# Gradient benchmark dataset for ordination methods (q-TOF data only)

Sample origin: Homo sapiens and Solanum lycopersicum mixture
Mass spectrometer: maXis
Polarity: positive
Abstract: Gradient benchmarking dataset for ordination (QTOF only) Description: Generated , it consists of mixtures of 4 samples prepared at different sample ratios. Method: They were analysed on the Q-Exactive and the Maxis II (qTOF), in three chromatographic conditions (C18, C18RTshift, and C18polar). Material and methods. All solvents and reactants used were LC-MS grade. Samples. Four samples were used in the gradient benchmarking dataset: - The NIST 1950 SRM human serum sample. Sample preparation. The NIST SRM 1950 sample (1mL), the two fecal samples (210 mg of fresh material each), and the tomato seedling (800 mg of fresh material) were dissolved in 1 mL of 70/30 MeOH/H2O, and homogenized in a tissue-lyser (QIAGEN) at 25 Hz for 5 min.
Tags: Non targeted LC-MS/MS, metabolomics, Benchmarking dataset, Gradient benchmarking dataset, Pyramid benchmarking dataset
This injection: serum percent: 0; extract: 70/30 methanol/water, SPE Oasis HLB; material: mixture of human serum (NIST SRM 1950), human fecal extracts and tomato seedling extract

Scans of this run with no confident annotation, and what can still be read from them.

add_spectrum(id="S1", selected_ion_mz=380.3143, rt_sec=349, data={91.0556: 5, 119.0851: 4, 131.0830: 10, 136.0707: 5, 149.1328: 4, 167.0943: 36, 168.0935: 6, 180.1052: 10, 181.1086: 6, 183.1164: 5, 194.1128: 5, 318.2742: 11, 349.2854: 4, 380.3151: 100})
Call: Best ion formula, uncertain: C23H42NO3+. Estimated probability 0.76.
Chance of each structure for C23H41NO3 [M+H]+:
- CCCCCCC1OCC2(COC(=O)NCCCC)C(C)C=C(C)C1C2C 18%
- CCCCCC(O)C=CC1C(O)CC2CC(=CCCCCNCCO)CC21 3%
- something else 79%

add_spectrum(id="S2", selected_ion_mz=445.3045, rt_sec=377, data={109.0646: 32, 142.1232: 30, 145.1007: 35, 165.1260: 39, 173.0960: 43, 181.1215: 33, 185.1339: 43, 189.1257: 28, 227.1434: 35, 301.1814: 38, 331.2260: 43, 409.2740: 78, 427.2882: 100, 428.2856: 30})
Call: Small ions: 145.1007 C11H13+, 142.1232 C8H16NO+, 109.0646 C7H9O+.

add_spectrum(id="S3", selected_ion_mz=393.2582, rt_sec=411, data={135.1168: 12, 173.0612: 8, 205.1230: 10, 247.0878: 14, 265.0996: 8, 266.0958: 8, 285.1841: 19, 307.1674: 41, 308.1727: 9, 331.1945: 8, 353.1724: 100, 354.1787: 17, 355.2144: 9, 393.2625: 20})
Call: Small ions: 135.1168 C10H15+.

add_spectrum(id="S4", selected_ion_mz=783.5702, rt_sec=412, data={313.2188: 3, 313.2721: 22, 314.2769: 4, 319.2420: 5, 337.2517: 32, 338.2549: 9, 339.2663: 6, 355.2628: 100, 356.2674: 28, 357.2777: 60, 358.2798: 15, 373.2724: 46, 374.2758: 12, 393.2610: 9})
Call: Tentatively CC(CCC(=O)O)C1CCC2C3C(O)CC4CC(OC(=O)CCC(C)C5CCC6C7C(O)CC8CC(O)CCC8(C)C7CC(O)C56C)CCC4(C)C3CCC12C or a related isomer (C48H78O8, [M+H]+). Estimated probability 0.51.
Chance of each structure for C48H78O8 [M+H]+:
- CC(CCC(=O)O)C1CCC2C3C(O)CC4CC(OC(=O)CCC(C)C5CCC6C7C(O)CC8CC(O)CCC8(C)C7CC(O)C56C)CCC4(C)C3CCC12C 21%
- CC(CCC(=O)OC1CCC2(C)C(C1)CC(O)C1C2CC(O)C2(C)C(C(C)CCC(=O)O)CCC12)C1CCC2C3CCC4CC(O)CCC4(C)C3CC(O)C12C 10%
- CC(CCC(=O)OC1CCC2(C)C(C1)CC(O)C1C2CC(O)C2(C)C(C(C)CCC(=O)O)CCC12)C1CCC2C3C(O)CC4CC(O)CCC4(C)C3CCC12C 7%
- something else 62%

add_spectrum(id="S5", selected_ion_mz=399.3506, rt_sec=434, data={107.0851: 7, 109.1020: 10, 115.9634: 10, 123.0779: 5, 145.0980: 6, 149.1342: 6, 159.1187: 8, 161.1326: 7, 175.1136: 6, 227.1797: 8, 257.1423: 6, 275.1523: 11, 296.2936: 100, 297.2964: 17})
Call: Small ions: 161.1326 C12H17+, 107.0851 C8H11+.

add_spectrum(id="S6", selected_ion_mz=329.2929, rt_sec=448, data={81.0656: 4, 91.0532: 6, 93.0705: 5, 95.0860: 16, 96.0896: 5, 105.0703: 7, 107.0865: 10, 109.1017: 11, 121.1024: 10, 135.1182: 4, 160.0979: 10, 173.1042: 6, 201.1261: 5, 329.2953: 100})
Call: Best ion formula, uncertain: C22H37N2+.

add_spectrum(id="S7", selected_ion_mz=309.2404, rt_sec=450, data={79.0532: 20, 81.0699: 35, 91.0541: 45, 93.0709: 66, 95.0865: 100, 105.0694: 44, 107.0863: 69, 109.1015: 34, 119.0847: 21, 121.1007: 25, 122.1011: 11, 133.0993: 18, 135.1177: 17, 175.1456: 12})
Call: Ion formula C19H33O3+; adduct and structure open. This ion alone may not settle the call. Estimated probability 0.97.

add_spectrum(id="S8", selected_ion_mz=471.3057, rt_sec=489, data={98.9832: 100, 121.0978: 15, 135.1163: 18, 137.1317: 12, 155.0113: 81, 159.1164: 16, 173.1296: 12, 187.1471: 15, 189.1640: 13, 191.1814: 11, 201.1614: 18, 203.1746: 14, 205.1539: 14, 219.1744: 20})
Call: Tentatively the lipid LPG O-16:0 (C22H47O8P, [M+H]+). Estimated probability 0.59.

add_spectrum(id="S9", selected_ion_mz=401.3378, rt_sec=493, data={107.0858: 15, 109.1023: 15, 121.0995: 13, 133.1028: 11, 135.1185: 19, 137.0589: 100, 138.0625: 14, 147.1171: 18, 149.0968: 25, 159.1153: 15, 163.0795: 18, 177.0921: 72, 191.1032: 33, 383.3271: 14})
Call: Best ion formula, uncertain: C27H45O2+.

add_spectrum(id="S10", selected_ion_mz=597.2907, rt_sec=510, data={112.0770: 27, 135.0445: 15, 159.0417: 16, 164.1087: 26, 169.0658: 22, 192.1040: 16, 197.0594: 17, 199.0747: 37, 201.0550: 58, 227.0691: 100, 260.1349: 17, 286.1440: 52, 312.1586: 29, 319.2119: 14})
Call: Best ion formula, uncertain: C36H41N2O6+. Likely class: Benzodioxoles. Estimated probability 0.56.
Chance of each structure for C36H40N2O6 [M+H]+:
- O=C(C=CC1C(C=Cc2ccc3c(c2)OCO3)C(C=Cc2ccc3c(c2)OCO3)C1C(=O)N1CCCCC1)N1CCCCC1 4%
- O=C(C1C=CC(C=Cc2ccc3c(c2)OCO3)C(C=Cc2ccc3c(c2)OCO3)C1C(=O)N1CCCCC1)N1CCCCC1 4%
- Berbamunine, COc1cc2c(cc1O)C(Cc1ccc(Oc3cc(CC4c5cc(O)c(OC)cc5CCN4C)ccc3O)cc1)N(C)CC2 4%
- something else 88%

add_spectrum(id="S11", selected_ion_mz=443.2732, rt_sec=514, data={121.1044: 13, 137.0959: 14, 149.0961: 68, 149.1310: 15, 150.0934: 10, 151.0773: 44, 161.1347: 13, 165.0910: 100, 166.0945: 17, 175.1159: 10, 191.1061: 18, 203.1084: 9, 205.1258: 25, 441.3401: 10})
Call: Small ions: 149.0961 C10H13O+, 137.0959 C9H13O+.

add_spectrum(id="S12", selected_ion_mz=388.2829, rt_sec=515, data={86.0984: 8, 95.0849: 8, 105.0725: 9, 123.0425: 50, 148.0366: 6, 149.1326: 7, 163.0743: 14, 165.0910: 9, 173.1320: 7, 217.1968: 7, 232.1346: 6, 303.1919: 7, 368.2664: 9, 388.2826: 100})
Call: Best ion formula, uncertain: C24H38NO3+.

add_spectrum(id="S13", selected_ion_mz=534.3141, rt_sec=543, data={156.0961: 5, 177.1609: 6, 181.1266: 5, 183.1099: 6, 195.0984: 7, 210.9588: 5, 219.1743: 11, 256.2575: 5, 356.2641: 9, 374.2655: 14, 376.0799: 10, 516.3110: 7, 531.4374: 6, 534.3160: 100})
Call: Ion formula C31H45NNaO5+; adduct and structure open. This ion alone may not settle the call.

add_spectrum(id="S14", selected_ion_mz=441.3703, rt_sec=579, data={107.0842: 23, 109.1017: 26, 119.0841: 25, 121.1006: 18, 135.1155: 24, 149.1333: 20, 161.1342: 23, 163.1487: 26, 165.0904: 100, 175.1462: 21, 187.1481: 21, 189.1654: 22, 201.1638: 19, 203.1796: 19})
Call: Tentatively Soyaspongenol C, CC1(C)C=CC2(C)CCC3(C)C(=CCC4C5(C)CCC(O)C(C)(CO)C5CCC43C)C2C1 or a related isomer (C30H48O2, [M+H]+). Likely class: Prenol lipids. Estimated probability 0.54.
Chance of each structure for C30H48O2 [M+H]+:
- Soyaspongenol C, CC1(C)C=CC2(C)CCC3(C)C(=CCC4C5(C)CCC(O)C(C)(CO)C5CCC43C)C2C1 37%
- allobetulone, CC1(C)CCC23CCC4(C)C(CCC5C6(C)CCC(=O)C(C)(C)C6CCC54C)C2C1OC3 5%
- betulone, C=C(C)C1CCC2(CO)CCC3(C)C(CCC4C5(C)CCC(=O)C(C)(C)C5CCC43C)C12 4%
- something else 54%

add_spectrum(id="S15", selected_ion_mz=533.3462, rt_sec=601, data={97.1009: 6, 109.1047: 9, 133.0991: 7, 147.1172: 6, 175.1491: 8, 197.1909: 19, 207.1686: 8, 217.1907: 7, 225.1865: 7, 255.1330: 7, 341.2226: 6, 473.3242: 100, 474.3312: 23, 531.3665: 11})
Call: Small ions: 147.1172 C11H15+, 97.1009 C7H13+.
